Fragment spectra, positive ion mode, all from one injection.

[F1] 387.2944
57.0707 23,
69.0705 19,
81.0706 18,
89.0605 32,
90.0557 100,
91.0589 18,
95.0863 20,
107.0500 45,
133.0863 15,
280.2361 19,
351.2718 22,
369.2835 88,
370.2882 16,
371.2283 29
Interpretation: By mass alone: 133.0863 C6H13O3+, 107.0500 C7H7O+, 95.0863 C7H11+, 90.0557 C3H8NO2+, 89.0605 C4H9O2+, 81.0706 C6H9+, 69.0705 C5H9+. RT 21.9 min.

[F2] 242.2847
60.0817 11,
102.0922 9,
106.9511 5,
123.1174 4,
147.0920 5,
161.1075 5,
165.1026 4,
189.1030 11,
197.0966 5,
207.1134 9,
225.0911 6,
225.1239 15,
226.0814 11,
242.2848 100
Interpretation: Tentative composition C16H36N+. RT 21.9 min.

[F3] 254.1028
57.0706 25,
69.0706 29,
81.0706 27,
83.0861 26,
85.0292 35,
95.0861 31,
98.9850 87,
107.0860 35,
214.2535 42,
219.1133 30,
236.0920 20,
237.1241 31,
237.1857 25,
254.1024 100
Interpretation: Tentative composition C12H16NO5+. This spectrum alone may not be enough to confirm it. RT 21.9 min.
Annotated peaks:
  m/z 57.0706 C4H9+
  m/z 69.0706 C5H9+
  m/z 81.0706 C6H9+
  m/z 83.0861 C6H11+
  m/z 85.0292 C4H5O2+
  m/z 95.0861 C7H11+
  m/z 107.0860 C8H11+
  m/z 236.0920 C12H14NO4+
  m/z 254.1024 C12H16NO5+ (precursor)

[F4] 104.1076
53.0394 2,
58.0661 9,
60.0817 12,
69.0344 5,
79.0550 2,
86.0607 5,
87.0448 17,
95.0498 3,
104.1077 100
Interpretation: Composition C5H14NO+; not identified further. RT 21.9 min.

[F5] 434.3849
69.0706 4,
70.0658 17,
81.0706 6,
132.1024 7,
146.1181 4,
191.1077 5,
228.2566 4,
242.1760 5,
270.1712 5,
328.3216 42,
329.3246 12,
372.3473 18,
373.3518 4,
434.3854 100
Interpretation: Likely formula C24H51NO5 ([M+H]+, ion C24H52NO5+). RT 21.9 min.

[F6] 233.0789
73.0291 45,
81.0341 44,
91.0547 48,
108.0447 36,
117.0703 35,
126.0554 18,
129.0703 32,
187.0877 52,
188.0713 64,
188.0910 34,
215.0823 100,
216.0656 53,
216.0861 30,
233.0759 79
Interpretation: Tentative composition C11H14NaO4+. A better scan would help confirm this. RT 21.9 min.

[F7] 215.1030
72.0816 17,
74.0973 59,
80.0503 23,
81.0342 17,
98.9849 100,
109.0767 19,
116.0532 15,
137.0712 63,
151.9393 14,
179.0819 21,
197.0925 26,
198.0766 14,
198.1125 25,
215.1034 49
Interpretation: Likely formula C9H14N2O4 ([M+H]+, ion C9H15N2O4+). RT 21.9 min.
Annotated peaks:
  m/z 72.0816 C4H10N+
  m/z 74.0973 C4H12N+
  m/z 80.0503 C5H6N+
  m/z 81.0342 C5H5O+
  m/z 109.0767 C6H9N2+
  m/z 137.0712 C7H9N2O+
  m/z 179.0819 C9H11N2O2+
  m/z 197.0925 C9H13N2O3+
  m/z 198.0766 C9H12NO4+
  m/z 215.1034 C9H15N2O4+ (precursor)
Ranked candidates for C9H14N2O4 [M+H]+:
  1-(5-methylpyrazin-2-yl)butane-1,2,3,4-tetrol, Cc1cnc(C(O)C(O)C(O)CO)cn1 0.05
  1-(6-methylpyrazin-2-yl)butane-1,2,3,4-tetrol, Cc1cncc(C(O)C(O)C(O)CO)n1 0.05
  other 0.90

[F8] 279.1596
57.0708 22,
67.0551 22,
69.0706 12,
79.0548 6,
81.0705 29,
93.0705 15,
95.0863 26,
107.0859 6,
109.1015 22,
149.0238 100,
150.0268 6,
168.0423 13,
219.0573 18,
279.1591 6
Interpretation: Likely formula C16H22O4 ([M+H]+, ion C16H23O4+). RT 21.9 min.
Annotated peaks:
  m/z 57.0708 C4H9+
  m/z 67.0551 C5H7+
  m/z 69.0706 C5H9+
  m/z 79.0548 C6H7+
  m/z 81.0705 C6H9+
  m/z 93.0705 C7H9+
  m/z 95.0863 C7H11+
  m/z 107.0859 C8H11+
  m/z 109.1015 C8H13+
  m/z 149.0238 C8H5O3+
  m/z 168.0423 C8H8O4+•
  m/z 279.1591 C16H23O4+ (precursor)
Ranked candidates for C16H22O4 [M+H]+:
  Dibutyl phthalate, CCCCOC(=O)c1ccccc1C(=O)OCCCC 0.30
  Diisobutyl phthalate, CC(C)COC(=O)c1ccccc1C(=O)OCC(C)C 0.06
  other 0.64

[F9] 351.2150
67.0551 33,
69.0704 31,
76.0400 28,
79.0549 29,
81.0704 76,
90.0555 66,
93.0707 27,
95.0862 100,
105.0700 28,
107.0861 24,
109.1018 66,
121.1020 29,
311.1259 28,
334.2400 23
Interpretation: By mass alone: 121.1020 C9H13+, 109.1018 C8H13+, 107.0861 C8H11+, 105.0700 C8H9+, 95.0862 C7H11+, 93.0707 C7H9+, 90.0555 C3H8NO2+, 81.0704 C6H9+, 79.0549 C6H7+, 76.0400 C2H6NO2+, 69.0704 C5H9+. RT 22.0 min.

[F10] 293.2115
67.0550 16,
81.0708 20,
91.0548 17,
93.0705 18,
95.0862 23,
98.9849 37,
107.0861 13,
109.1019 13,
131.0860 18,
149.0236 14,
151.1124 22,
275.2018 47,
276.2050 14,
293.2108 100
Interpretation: Neutral losses: H2O to 275.2018. By mass alone: 151.1124 C10H15O+, 131.0860 C10H11+, 109.1019 C8H13+, 107.0861 C8H11+, 95.0862 C7H11+, 93.0705 C7H9+, 91.0548 C7H7+, 81.0708 C6H9+, 67.0550 C5H7+. RT 22.0 min.

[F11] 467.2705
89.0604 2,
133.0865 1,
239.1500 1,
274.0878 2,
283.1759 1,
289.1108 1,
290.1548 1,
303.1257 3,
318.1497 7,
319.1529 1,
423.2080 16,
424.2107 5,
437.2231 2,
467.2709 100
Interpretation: Likely formula C31H34N2O2 ([M+H]+, ion C31H35N2O2+). RT 22.0 min.
Annotated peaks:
  m/z 274.0878 C18H12NO2+
  m/z 290.1548 C20H20NO+
  m/z 318.1497 C21H20NO2+
  m/z 423.2080 C28H27N2O2+
  m/z 467.2709 C31H35N2O2+ (precursor)

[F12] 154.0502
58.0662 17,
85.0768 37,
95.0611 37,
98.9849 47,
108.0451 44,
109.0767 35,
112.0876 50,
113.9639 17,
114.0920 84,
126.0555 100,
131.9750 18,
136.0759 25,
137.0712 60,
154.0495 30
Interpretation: Likely formula C7H7NO3 ([M+H]+, ion C7H8NO3+). Some main peaks are unassigned, so the spectrum may be mixed. RT 22.0 min.

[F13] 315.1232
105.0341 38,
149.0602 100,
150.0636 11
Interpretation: [M+H]+ of C18H18O5, probably Diethylene glycol dibenzoate, O=C(OCCOCCOC(=O)c1ccccc1)c1ccccc1. RT 22.0 min.
Annotated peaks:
  m/z 105.0341 C7H5O+ benzoyl
  m/z 149.0602 C9H9O2+ (piece *CCOC(=O)c1ccccc1)
Ranked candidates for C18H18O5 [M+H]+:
  Diethylene glycol dibenzoate, O=C(OCCOCCOC(=O)c1ccccc1)c1ccccc1 0.84
  other 0.16

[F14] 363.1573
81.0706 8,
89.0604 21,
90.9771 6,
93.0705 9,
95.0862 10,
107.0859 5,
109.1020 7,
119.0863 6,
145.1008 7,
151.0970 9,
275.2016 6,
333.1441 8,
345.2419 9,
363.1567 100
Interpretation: Tentative composition C21H24NaO4+. RT 22.0 min.
Annotated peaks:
  m/z 81.0706 C6H9+
  m/z 93.0705 C7H9+
  m/z 95.0862 C7H11+
  m/z 107.0859 C8H11+
  m/z 109.1020 C8H13+
  m/z 119.0863 C9H11+
  m/z 151.0970 C6H15O4+
  m/z 363.1567 C21H24NaO4+ (precursor)

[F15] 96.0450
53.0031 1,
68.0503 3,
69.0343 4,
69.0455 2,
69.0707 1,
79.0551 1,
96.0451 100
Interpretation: Tentative composition C5H6NO+. RT 22.0 min.
Annotated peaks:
  m/z 53.0031 C3HO+
  m/z 68.0503 C4H6N+
  m/z 69.0343 C4H5O+
  m/z 96.0451 C5H6NO+ (precursor)

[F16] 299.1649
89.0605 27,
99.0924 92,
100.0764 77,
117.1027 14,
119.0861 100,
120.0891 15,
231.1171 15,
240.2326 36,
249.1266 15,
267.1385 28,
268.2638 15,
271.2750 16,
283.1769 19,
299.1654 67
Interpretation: Tentative composition C19H23O3+. This spectrum alone may not be enough to confirm it. RT 22.0 min.

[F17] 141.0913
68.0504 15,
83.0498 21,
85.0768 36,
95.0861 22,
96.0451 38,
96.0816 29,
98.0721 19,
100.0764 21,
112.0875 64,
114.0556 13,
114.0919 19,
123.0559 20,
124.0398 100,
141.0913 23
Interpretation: Neutral losses: CH2O2 to 95.0861. By mass alone: 112.0875 C5H10N3+, 100.0764 C5H10NO+, 98.0721 C4H8N3+, 96.0816 C6H10N+, 96.0451 C5H6NO+, 95.0861 C7H11+, 85.0768 C4H9N2+, 83.0498 C5H7O+. RT 22.0 min.

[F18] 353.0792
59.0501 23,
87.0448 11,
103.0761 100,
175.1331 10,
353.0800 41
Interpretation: [M+K]+ of C18H18O5, probably Diethylene glycol dibenzoate, O=C(OCCOCCOC(=O)c1ccccc1)c1ccccc1. Another ion of the same compound would help confirm this. RT 22.0 min.
Annotated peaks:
  m/z 59.0501 C3H7O+
  m/z 87.0448 C4H7O2+
  m/z 103.0761 C5H11O2+
  m/z 353.0800 C18H18KO5+ (precursor)

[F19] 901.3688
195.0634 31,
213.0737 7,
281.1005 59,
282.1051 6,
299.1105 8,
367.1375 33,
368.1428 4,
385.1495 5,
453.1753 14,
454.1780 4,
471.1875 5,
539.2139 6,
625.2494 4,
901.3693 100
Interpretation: [M+Na]+ of C40H62O21, probably CC(O)CC(=O)OC(C)CC(=O)OC(C)CC(=O)OC(C)CC(=O)OC(C)CC(=O)OC(C)CC(=O)OC(C)CC(=O)OC(C)CC(=O)OC(C)CC(=O)OC(C)CC(=O)O. Class: Carboxylic acids and derivatives. RT 22.0 min.
Annotated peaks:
  m/z 195.0634 C8H12NaO4+
  m/z 213.0737 C8H14NaO5+
  m/z 281.1005 C12H18NaO6+
  m/z 367.1375 C16H24NaO8+
  m/z 385.1495 C16H26NaO9+
  m/z 453.1753 C20H30NaO10+
  m/z 625.2494 C28H42NaO14+
  m/z 901.3693 C40H62NaO21+ (precursor)
Ranked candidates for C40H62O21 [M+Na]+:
  CC(O)CC(=O)OC(C)CC(=O)OC(C)CC(=O)OC(C)CC(=O)OC(C)CC(=O)OC(C)CC(=O)OC(C)CC(=O)OC(C)CC(=O)OC(C)CC(=O)OC(C)CC(=O)O 0.77
  other 0.23

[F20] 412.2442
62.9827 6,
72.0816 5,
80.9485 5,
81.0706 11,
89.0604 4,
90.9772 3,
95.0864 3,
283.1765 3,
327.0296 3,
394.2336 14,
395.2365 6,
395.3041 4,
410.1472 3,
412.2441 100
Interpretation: By mass alone: 95.0864 C7H11+, 89.0604 C4H9O2+, 81.0706 C6H9+, 72.0816 C4H10N+. RT 22.0 min.

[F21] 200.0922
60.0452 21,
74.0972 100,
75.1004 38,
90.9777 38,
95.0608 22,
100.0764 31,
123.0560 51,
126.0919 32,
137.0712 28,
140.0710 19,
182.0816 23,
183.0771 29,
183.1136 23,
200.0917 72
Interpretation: Tentative composition C9H14NO4+. RT 22.0 min.

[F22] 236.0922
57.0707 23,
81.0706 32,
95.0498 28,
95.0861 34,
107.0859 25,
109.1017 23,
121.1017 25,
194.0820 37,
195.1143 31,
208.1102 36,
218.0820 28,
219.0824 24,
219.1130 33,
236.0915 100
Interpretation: Composition C12H14NO4+; not identified further. A better scan would help confirm this. RT 22.0 min.
Annotated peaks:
  m/z 57.0707 C4H9+
  m/z 81.0706 C6H9+
  m/z 95.0498 C6H7O+
  m/z 95.0861 C7H11+
  m/z 107.0859 C8H11+
  m/z 121.1017 C9H13+
  m/z 194.0820 C10H12NO3+
  m/z 218.0820 C12H12NO3+
  m/z 236.0915 C12H14NO4+ (precursor)

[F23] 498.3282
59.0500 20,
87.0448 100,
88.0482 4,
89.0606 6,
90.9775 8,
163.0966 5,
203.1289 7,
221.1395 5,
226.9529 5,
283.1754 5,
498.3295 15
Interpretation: Likely formula C23H44O10 ([M+NH4]+, ion C23H48NO10+). RT 22.0 min.
Annotated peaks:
  m/z 59.0500 C3H7O+
  m/z 87.0448 C4H7O2+
  m/z 89.0606 C4H9O2+
  m/z 163.0966 C7H15O4+
  m/z 203.1289 C10H19O4+
  m/z 221.1395 C10H21O5+
  m/z 498.3295 C23H48NO10+ (precursor)
Ranked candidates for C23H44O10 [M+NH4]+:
  CC(COC(C)COC(C)COC(C)COC(C)COC(C)COC(C)COC=O)OC=O (in silico) 0.17
  other 0.83

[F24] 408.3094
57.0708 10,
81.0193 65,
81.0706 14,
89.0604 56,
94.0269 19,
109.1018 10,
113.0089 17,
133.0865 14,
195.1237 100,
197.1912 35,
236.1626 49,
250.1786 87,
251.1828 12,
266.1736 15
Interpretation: Tentative composition C22H43NNaO4+. RT 22.0 min.
Annotated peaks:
  m/z 57.0708 C4H9+
  m/z 81.0193 CH5O4+
  m/z 81.0706 C6H9+
  m/z 94.0269 C3H5NNaO+
  m/z 109.1018 C8H13+
  m/z 197.1912 C13H25O+
  m/z 236.1626 C12H23NNaO2+
  m/z 250.1786 C13H25NNaO2+
  m/z 266.1736 C13H25NNaO3+

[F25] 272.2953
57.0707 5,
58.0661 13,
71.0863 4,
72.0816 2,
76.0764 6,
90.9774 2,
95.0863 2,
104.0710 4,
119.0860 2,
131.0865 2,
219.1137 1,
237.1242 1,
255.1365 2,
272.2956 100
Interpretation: Likely formula C17H37NO ([M+H]+, ion C17H38NO+). RT 22.1 min.
Annotated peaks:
  m/z 57.0707 C4H9+
  m/z 58.0661 C3H8N+
  m/z 71.0863 C5H11+
  m/z 72.0816 C4H10N+
  m/z 76.0764 C3H10NO+
  m/z 95.0863 C7H11+
  m/z 272.2956 C17H38NO+ (precursor)

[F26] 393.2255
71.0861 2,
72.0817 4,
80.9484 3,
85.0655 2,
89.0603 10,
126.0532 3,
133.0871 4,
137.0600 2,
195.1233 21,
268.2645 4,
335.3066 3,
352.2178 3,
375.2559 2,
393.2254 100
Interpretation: Tentative composition C20H34NaO6+. This spectrum alone may not be enough to confirm it. RT 22.1 min.
Annotated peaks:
  m/z 71.0861 C5H11+
  m/z 85.0655 C5H9O+
  m/z 89.0603 C4H9O2+
  m/z 133.0871 C6H13O3+
  m/z 137.0600 C8H9O2+
  m/z 195.1233 C8H19O5+
  m/z 393.2254 C20H34NaO6+ (precursor)

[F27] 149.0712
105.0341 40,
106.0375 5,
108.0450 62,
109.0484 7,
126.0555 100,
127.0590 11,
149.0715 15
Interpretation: Tentative composition C8H9N2O+. RT 22.1 min.

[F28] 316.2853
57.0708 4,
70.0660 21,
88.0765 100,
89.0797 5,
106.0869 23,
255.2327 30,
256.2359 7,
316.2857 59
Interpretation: Likely formula C18H37NO3 ([M+H]+, ion C18H38NO3+). RT 22.1 min.
Annotated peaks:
  m/z 57.0708 C4H9+
  m/z 70.0660 C4H8N+
  m/z 88.0765 C4H10NO+
  m/z 106.0869 C4H12NO2+
  m/z 255.2327 C16H31O2+
  m/z 316.2857 C18H38NO3+ (precursor)
Ranked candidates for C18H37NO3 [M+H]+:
  N,N-bis(2-hydroxyethyl)tetradecanamide, CCCCCCCCCCCCCC(=O)N(CCO)CCO 0.30
  other 0.70

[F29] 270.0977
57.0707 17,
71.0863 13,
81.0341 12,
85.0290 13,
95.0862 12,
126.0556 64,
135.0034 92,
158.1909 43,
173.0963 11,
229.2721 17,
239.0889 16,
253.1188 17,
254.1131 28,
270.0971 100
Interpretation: Tentative composition C12H16NO6+. This spectrum alone may not be enough to confirm it. RT 22.2 min.

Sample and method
Organism: Cyrtopodium glutiniferum
Mass spectrometer: Q Exactive Plus
Study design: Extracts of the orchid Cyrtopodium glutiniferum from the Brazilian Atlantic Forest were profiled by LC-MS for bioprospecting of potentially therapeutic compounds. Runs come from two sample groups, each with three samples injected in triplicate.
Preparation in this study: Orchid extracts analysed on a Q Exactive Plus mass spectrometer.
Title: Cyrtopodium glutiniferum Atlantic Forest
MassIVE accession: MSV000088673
